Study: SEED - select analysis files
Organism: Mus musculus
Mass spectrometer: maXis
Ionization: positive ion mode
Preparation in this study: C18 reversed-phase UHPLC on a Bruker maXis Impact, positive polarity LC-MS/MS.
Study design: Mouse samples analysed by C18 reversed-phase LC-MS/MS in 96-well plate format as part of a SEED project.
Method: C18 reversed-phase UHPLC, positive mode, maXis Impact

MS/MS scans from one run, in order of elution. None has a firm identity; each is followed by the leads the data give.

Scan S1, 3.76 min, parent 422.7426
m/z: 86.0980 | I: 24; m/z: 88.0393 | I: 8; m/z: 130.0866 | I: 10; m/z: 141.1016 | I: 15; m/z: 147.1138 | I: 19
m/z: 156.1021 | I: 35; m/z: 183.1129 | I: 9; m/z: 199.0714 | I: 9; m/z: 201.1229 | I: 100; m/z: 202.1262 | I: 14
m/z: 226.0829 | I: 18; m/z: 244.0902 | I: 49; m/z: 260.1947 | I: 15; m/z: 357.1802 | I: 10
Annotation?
By mass alone: 156.1021 C8H14NO2+, 130.0866 C6H12NO2+, 88.0393 C3H6NO2+. Formula: undetermined. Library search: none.

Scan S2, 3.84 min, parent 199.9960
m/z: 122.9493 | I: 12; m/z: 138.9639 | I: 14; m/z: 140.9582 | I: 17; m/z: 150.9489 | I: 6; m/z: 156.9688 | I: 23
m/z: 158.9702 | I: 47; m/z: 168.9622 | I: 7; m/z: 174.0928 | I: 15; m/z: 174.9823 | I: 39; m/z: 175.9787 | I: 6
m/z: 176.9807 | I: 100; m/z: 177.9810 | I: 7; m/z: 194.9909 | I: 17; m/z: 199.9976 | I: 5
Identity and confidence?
Likely inorganic or metal-containing ion.

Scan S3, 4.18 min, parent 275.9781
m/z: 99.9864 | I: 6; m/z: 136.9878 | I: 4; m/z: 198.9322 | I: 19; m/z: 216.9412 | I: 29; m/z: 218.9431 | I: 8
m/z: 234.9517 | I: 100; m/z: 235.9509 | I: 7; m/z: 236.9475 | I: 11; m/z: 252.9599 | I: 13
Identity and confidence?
Likely inorganic or metal-containing ion.

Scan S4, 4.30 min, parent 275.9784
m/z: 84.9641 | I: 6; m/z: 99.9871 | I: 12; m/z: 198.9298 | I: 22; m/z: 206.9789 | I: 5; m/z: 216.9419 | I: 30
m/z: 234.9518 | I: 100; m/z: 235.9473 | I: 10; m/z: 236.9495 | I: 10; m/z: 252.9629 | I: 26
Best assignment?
Likely inorganic or metal-containing ion.

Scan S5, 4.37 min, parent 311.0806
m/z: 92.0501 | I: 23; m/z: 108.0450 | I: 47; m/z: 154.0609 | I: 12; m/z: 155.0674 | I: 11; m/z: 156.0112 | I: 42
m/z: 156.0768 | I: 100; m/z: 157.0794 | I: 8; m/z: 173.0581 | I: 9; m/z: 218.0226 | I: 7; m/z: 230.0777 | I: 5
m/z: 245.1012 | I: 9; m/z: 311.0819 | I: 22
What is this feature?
Likely Sulfadimethoxine, COc1cc(NS(=O)(=O)c2ccc(N)cc2)nc(OC)n1 (C12H14N4O4S, [M+H]+). Likely class: Benzene and substituted derivatives.
Chance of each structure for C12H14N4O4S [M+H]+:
Sulfadimethoxine, COc1cc(NS(=O)(=O)c2ccc(N)cc2)nc(OC)n1, p=0.79
sulphamoprine, COc1cc(OC)nc(NS(=O)(=O)c2ccc(N)cc2)n1, p=0.09
Sulfadoxine, COc1ncnc(NS(=O)(=O)c2ccc(N)cc2)c1OC, p=0.05
none of these, p=0.07

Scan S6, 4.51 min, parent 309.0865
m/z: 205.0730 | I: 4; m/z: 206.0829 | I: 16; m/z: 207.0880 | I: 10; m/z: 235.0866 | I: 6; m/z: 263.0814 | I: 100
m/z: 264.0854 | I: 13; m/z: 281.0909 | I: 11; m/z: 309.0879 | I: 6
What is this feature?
Neutral losses: CO to 281.0909, CH2O2 to 263.0814. Likely Flazin, O=C(O)c1cc2c([nH]c3ccccc32)c(-c2ccc(CO)o2)n1 (C17H12N2O4, [M+H]+).
Chance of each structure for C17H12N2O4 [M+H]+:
Flazin, O=C(O)c1cc2c([nH]c3ccccc32)c(-c2ccc(CO)o2)n1, p=0.81
none of these, p=0.19

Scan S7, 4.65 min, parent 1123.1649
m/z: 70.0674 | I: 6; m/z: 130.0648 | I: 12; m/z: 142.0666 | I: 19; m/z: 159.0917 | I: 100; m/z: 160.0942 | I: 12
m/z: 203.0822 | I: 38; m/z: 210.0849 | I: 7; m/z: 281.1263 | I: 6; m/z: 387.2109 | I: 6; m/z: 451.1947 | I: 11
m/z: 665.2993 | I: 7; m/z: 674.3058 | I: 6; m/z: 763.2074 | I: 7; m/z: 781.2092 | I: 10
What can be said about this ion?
By mass alone: 159.0917 C10H11N2+, 130.0648 C9H8N+. Possible markers: 159.0917 (tryptophan immonium). Formula: undetermined. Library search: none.

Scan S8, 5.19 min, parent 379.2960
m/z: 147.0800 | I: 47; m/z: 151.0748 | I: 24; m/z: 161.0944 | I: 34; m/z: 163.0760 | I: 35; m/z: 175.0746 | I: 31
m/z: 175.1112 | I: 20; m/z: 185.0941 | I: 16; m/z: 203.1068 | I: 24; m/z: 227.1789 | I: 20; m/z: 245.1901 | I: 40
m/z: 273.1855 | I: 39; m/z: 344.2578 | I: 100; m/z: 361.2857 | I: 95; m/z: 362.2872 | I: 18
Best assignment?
Neutral losses: H2O to 361.2857. C22H39N2O3+; most likely C22H38N2O3 as [M+H]+. No structure assigned.

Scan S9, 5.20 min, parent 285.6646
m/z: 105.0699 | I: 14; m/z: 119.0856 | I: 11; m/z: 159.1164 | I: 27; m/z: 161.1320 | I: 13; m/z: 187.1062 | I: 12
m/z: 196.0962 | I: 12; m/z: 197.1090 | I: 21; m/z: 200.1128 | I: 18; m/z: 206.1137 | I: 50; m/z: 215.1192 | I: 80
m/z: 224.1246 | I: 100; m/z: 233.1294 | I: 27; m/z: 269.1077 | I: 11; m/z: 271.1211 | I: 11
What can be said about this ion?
Formula: undetermined. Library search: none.

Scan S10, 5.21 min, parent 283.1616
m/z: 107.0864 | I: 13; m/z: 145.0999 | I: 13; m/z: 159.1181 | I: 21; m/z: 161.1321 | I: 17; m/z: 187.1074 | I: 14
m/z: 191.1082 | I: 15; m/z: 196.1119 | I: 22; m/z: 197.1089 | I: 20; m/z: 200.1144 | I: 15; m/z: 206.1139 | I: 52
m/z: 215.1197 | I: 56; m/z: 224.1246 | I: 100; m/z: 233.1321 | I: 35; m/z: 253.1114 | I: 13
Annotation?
Formula: undetermined. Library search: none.

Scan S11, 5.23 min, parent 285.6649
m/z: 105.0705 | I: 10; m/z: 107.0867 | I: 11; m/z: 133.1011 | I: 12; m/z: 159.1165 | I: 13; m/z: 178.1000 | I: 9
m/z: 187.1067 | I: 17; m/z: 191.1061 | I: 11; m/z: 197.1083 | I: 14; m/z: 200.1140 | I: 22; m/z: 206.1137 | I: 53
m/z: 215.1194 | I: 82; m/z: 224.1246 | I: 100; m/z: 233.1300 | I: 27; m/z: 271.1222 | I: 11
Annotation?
Formula: undetermined. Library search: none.

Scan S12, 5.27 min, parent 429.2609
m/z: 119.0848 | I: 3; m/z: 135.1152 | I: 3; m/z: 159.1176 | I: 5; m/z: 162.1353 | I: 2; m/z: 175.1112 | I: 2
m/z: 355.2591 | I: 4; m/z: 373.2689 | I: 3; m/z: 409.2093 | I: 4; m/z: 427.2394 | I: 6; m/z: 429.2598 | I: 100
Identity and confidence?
Tentative composition C24H38NaO5+.

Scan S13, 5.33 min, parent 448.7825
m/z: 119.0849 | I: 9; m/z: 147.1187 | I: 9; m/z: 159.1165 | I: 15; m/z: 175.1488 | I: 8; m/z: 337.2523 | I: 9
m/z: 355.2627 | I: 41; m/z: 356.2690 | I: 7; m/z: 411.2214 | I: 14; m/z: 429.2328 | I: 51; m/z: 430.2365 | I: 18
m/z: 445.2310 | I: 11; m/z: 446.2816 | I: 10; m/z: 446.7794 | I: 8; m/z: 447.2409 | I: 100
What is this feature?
By mass alone: 159.1165 C12H15+, 119.0849 C9H11+. Formula: undetermined. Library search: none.

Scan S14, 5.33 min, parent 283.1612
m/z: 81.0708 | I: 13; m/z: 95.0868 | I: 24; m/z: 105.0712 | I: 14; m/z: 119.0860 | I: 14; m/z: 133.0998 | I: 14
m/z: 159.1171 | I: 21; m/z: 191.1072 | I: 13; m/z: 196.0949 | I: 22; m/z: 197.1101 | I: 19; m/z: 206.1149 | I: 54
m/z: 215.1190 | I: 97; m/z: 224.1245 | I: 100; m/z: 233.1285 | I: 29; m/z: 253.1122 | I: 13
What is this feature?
Formula: undetermined. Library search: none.

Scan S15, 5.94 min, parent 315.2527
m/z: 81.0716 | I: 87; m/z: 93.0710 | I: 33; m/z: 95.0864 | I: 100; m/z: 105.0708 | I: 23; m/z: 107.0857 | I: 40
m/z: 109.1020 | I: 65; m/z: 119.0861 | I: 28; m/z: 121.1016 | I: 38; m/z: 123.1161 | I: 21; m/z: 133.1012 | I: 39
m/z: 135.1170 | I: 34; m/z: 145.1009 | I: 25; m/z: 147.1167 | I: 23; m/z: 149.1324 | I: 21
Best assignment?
C18H35O4+; most likely C18H34O4 as [M+H]+. No structure assigned.
Chance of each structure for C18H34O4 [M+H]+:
18-hydroxy-(9,10)-epoxy-octadecanoate, O=C(O)CCCCCCCC1OC1CCCCCCCCO, p=0.10
none of these, p=0.90

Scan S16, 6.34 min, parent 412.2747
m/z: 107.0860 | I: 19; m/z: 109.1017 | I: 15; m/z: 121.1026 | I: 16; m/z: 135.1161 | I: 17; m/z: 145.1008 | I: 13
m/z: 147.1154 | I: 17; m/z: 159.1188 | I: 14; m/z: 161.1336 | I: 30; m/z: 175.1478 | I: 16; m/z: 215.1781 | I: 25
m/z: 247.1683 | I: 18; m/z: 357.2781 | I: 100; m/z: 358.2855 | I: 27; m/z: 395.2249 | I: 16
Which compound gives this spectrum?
By mass alone: 145.1008 C11H13+, 109.1017 C8H13+, 107.0860 C8H11+. Formula: undetermined. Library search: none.

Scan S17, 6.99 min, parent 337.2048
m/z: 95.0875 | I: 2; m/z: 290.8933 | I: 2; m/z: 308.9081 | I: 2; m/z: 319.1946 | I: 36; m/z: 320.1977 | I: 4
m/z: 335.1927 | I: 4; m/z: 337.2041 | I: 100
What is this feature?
Neutral losses: H2O to 319.1946. Candidate ion formulas, none certain: C17H29N4OS+ 0.12; C19H30ClN2O+ 0.11. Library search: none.

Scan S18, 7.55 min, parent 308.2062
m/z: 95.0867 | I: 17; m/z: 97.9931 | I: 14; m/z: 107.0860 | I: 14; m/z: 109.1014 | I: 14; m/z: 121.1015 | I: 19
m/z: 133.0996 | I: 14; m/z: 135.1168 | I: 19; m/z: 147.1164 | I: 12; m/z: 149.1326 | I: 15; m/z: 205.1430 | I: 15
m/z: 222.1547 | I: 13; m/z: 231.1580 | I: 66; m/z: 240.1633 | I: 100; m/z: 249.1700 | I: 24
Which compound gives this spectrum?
By mass alone: 149.1326 C11H17+, 135.1168 C10H15+, 121.1015 C9H13+, 109.1014 C8H13+, 107.0860 C8H11+. Formula: undetermined. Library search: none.

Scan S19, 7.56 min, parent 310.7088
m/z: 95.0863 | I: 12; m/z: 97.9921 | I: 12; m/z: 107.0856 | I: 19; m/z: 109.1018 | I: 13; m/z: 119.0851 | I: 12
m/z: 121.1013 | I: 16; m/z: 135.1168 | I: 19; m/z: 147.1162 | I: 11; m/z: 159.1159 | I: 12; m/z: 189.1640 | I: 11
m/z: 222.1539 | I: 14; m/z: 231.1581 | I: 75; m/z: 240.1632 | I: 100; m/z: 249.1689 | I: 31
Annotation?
By mass alone: 109.1018 C8H13+, 107.0856 C8H11+. Formula: undetermined. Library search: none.

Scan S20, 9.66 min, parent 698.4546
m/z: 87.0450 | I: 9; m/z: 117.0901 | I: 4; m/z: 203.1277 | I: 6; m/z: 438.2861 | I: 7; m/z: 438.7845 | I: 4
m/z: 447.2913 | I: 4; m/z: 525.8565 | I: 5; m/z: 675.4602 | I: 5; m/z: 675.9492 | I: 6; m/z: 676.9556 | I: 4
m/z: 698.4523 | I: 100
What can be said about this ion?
Likely siloxane background ion. This scan alone may not settle the call.

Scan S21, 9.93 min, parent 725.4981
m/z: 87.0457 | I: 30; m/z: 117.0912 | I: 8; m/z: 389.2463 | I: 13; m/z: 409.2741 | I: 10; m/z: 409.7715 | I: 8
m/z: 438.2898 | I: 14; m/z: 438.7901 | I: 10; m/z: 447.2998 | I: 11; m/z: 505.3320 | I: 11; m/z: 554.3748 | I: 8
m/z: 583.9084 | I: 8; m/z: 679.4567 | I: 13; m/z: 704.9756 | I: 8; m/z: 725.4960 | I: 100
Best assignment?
Neutral losses: C2H6O to 679.4567. By mass alone: 117.0912 C6H13O2+. Formula: undetermined. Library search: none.

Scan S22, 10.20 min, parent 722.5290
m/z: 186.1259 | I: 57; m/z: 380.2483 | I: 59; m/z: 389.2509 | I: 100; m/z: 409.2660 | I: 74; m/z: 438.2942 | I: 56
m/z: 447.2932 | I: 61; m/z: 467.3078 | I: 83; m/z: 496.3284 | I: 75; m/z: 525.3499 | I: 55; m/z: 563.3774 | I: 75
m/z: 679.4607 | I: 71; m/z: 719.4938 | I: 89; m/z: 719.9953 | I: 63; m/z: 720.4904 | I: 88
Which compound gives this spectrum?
Formula: undetermined. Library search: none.

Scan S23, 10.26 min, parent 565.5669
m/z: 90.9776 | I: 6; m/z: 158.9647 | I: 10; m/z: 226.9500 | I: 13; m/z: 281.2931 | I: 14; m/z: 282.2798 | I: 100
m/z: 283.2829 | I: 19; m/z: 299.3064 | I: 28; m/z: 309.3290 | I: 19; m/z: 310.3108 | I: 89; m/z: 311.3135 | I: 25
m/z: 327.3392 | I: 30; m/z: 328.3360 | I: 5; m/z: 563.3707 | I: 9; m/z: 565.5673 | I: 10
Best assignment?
Likely N-[2-(hexadecanoylamino)ethyl]octadecanamide, CCCCCCCCCCCCCCCCCC(=O)NCCNC(=O)CCCCCCCCCCCCCCC or a close isomer (C36H72N2O2, [M+H]+). This scan alone may not settle the call.
Chance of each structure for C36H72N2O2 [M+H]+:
N-[2-(hexadecanoylamino)ethyl]octadecanamide, CCCCCCCCCCCCCCCCCC(=O)NCCNC(=O)CCCCCCCCCCCCCCC, p=0.73
none of these, p=0.27

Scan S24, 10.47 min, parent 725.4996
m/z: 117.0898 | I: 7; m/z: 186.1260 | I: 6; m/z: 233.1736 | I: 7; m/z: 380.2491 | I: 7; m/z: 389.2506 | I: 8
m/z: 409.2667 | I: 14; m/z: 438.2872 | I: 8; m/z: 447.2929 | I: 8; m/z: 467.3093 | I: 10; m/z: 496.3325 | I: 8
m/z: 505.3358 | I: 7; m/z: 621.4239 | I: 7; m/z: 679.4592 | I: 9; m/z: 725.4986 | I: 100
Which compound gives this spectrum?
Neutral losses: C2H6O to 679.4592. Formula: undetermined. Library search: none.

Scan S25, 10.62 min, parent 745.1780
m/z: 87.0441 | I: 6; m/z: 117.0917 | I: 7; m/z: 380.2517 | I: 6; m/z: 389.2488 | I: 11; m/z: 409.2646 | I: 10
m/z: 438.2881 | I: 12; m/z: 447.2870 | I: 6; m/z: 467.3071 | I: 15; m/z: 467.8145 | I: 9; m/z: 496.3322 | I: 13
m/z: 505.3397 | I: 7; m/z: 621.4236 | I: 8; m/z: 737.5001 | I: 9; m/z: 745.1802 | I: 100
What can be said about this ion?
By mass alone: 87.0441 C4H7O2+. Formula: undetermined. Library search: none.

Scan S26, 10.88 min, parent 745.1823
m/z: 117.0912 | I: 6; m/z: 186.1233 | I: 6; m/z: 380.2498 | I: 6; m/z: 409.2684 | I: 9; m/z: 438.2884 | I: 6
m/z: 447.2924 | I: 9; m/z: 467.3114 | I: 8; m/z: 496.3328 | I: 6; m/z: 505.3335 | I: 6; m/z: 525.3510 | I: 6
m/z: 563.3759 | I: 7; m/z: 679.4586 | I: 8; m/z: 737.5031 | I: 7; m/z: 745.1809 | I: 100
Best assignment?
By mass alone: 117.0912 C6H13O2+. Formula: undetermined. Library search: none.

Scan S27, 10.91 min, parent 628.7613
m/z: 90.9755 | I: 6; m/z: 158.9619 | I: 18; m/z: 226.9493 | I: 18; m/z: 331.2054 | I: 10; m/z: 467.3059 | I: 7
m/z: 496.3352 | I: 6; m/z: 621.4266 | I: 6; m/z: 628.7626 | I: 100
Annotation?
Likely inorganic or metal-containing ion. This scan alone may not settle the call.

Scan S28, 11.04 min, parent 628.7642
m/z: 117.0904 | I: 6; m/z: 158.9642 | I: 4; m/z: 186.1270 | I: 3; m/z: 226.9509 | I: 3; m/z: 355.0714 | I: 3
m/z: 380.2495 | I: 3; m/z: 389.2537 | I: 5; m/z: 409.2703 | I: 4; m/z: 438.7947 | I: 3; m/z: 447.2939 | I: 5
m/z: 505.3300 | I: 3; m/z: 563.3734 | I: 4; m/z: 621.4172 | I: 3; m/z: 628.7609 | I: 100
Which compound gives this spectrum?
Likely inorganic or metal-containing ion. This scan alone may not settle the call.

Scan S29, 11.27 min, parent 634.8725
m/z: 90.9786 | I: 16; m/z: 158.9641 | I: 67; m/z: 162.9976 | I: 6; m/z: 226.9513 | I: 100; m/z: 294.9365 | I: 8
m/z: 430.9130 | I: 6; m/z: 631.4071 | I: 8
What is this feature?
Likely inorganic or metal-containing ion.
